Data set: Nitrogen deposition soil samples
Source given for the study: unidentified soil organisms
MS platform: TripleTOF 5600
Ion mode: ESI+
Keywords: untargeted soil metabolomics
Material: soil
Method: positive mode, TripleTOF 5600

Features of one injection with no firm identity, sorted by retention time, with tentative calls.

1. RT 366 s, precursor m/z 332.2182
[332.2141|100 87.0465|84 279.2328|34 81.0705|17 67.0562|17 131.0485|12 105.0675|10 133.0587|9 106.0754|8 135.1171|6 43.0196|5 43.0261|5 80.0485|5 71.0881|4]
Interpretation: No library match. No confident formula. Fragments with one fitting formula: 135.1171 C10H15+, 81.0705 C6H9+.

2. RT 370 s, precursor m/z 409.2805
[308.1967|100 [C16H26N3O3+] 392.2542|58 [C21H34N3O4+] 374.2503|41 392.2692|39 133.0634|34 374.2330|26 207.1116|15 [C11H15N2O2+] 149.0254|13 205.0844|11 57.0714|8 [C4H9+] 100.1142|8 121.1001|6 [C9H13+]]
Interpretation: Ion formula probably C21H37N4O4+. Estimated probability 0.89.
Candidates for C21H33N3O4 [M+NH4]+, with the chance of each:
  CC(C)(C)C(=O)Nc1cc(NC(=O)C(C)(C)C)c(O)c(NC(=O)C(C)(C)C)c1 (in silico), p=0.17
  something else, p=0.83

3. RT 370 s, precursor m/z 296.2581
[107.0860|100 [C8H11+] 93.0713|89 [C7H9+] 91.0561|81 81.0716|81 279.2303|77 [C18H31O2+] 73.0288|63 [C3H5O2+] 67.0564|62 95.0858|54 [C7H11+] 79.0550|51 [C6H7+] 135.1174|48 [C10H15+] 121.1013|45 [C9H13+] 89.0608|43 83.0843|42 [C6H11+] 57.0721|42 251.1832|40 55.0565|37 169.1223|36 [C10H17O2+] 105.0718|35 119.0856|35 [C9H11+] 77.0397|30 [C6H5+] 69.0719|29 127.1105|26 [C8H15O+] 145.0978|25 177.1659|25 45.0366|23 279.2480|23 149.1294|23 109.1056|22 130.0752|21 123.1183|20 [C9H15+] 71.0897|19 195.1317|19 149.0299|17 137.1001|16 251.2317|15 110.0690|15]
Interpretation: The ion is C18H34NO2+. A better scan would help confirm this. Estimated probability 0.96.

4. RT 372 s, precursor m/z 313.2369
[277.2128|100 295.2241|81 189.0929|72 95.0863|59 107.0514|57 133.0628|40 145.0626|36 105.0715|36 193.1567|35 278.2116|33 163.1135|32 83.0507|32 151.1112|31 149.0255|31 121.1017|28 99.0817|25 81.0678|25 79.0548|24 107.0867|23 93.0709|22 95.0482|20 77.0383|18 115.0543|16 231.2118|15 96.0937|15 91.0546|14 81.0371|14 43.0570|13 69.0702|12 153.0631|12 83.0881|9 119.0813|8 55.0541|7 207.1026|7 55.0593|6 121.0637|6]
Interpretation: Ion formula probably C18H33O4+.

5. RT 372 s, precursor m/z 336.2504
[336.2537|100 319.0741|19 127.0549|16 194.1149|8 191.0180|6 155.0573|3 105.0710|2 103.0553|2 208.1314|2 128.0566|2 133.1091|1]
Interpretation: The ion is C18H35NNaO3+. This ion alone may not settle the call.

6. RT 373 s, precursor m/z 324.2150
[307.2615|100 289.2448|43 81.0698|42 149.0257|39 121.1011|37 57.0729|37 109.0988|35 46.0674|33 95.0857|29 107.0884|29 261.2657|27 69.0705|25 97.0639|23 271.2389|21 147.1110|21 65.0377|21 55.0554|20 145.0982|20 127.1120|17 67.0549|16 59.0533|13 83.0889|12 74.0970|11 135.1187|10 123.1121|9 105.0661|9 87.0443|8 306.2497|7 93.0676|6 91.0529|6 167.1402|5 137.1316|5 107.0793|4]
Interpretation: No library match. No confident formula. Fragments with one fitting formula: 95.0857 C7H11+, 87.0443 C4H7O2+, 81.0698 C6H9+, 74.0970 C4H12N+, 69.0705 C5H9+, 67.0549 C5H7+, 55.0554 C4H7+.

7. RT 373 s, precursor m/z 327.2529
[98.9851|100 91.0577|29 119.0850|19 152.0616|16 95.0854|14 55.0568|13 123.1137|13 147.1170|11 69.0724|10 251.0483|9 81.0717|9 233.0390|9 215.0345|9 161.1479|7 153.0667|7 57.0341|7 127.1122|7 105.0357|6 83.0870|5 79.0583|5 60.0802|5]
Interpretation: Ion formula probably C19H35O4+. This spectrum alone may not be enough to confirm it. Much of the strong signal is not assigned to this ion.

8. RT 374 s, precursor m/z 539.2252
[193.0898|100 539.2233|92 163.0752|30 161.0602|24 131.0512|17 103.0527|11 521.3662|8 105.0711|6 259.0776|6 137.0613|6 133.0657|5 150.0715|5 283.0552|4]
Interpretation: The ion is C28H36NaO9+. This ion alone may not settle the call.

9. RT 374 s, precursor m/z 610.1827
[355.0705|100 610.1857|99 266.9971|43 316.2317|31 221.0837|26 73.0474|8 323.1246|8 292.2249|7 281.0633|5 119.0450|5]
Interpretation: Likely siloxane background ion. A better scan would help confirm this. Estimated probability 0.93.

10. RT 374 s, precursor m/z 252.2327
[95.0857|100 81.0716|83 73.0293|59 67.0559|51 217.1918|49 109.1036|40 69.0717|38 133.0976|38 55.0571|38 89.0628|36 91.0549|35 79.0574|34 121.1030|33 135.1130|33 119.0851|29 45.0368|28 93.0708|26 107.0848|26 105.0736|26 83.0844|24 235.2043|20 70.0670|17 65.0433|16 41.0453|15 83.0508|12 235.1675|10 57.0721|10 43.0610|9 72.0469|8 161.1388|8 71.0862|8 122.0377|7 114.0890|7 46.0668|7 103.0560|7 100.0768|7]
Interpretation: The ion is C16H30NO+. A better scan would help confirm this. Much of the strong signal is not assigned to this ion.

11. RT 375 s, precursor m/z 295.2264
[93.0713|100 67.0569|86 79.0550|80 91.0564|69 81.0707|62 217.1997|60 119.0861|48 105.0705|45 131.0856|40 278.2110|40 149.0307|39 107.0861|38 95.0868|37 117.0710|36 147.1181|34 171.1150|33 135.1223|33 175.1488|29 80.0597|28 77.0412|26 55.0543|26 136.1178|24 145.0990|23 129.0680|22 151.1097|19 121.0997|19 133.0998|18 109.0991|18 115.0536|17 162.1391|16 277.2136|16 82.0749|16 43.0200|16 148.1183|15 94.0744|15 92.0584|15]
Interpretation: The ion is C18H31O3+.

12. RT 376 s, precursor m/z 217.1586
[217.1592|100 [precursor] 159.1173|58 [C12H15+] 145.0973|28 131.0856|20 [C10H11+] 159.0778|18 91.0546|16 [C7H7+] 105.0689|14 [C8H9+] 175.1114|12 [C12H15O+] 111.0470|12 115.0521|10 201.1216|10 129.0664|8 111.1162|7 [C8H15+] 79.0564|6 147.0784|6 143.0839|6 89.0601|4 202.1225|3 41.0422|3]
Interpretation: Ion formula probably C15H21O+. A better scan would help confirm this. Estimated probability 0.71.

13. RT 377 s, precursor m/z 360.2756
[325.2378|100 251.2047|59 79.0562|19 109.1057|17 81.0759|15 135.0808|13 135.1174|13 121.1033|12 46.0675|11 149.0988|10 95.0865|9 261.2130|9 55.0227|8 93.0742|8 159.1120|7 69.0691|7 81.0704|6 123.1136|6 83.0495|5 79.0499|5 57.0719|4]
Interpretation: Ion formula probably C19H38NO5+. This spectrum alone may not be enough to confirm it.

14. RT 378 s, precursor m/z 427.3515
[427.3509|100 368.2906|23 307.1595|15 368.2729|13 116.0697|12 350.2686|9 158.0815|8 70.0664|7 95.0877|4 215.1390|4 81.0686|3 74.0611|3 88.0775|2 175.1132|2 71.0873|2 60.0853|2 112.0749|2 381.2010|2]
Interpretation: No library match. No confident formula. Fragments with one fitting formula: 116.0697 C5H10NO2+, 74.0611 C3H8NO+, 70.0664 C4H8N+. Often a marker: 70.0664 (proline immonium); isomers are possible.

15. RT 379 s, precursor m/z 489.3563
[453.3405|100 [C30H45O3+] 407.3350|98 201.1627|84 [C15H21+] 205.1594|73 [C14H21O+] 425.3422|61 [C29H45O2+] 189.1655|43 [C14H21+] 471.3434|39 [C30H47O4+] 147.1162|38 [C11H15+] 187.1473|31 [C14H19+] 219.1713|30 119.0840|26 213.1621|25 [C16H21+] 107.0855|24 [C8H11+] 191.1815|22 133.1018|21 [C10H13+] 203.1777|16 175.1455|16 145.1052|16 207.1748|16 [C14H23O+] 389.3275|15 [C22H45O5+] 443.3565|13 177.1642|12 [C13H21+] 159.1167|12 [C12H15+] 215.1791|12 [C16H23+] 443.3307|12 435.3463|11 [C27H47O4+] 353.2873|11 [C25H37O+] 131.0853|11 [C10H11+] 105.0692|11 [C8H9+] 185.1306|11 161.1343|11 223.1706|10 [C14H23O2+] 179.1330|9 95.0851|9 [C7H11+] 91.0512|8 227.1811|8 [C17H23+]]
Interpretation: [M+H]+ of C30H48O5; probably euscaphic acid, CC1CCC2(C(=O)O)CCC3(C)C(=CCC4C5(C)CC(O)C(O)C(C)(C)C5CCC43C)C2C1(C)O or a near isomer. Likely class: Prenol lipids. Estimated probability 0.89.
Candidates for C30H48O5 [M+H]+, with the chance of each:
  euscaphic acid, CC1CCC2(C(=O)O)CCC3(C)C(=CCC4C5(C)CC(O)C(O)C(C)(C)C5CCC43C)C2C1(C)O, p=0.48
  arjunic acid, CC1(C)CCC2(C(=O)O)CCC3(C)C(=CCC4C5(C)CC(O)C(O)C(C)(C)C5CCC43C)C2C1O, p=0.07
  CC(C(=O)O)C1(O)CCC2C3=CCC4C5(C)CC(O)C(O)C(C)(C)C5CCC4(C)C3(C)CCC21C, p=0.04
  CC1(C)CCC2(C(=O)O)CCC3(C)C(=CCC4C5(C)CC(O)C(O)C(C)(C)C5CCC43C)C2(O)C1, p=0.04
  something else, p=0.37

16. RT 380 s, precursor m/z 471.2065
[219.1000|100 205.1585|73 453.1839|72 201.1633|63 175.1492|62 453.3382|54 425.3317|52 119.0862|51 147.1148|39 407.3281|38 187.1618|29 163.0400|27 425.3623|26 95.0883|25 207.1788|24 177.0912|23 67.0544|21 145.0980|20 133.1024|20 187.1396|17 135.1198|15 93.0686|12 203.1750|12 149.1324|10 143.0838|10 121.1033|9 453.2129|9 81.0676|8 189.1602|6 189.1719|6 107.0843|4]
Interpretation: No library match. No confident formula. Fragments with one fitting formula: 149.1324 C11H17+, 133.1024 C10H13+, 119.0862 C9H11+, 67.0544 C5H7+.
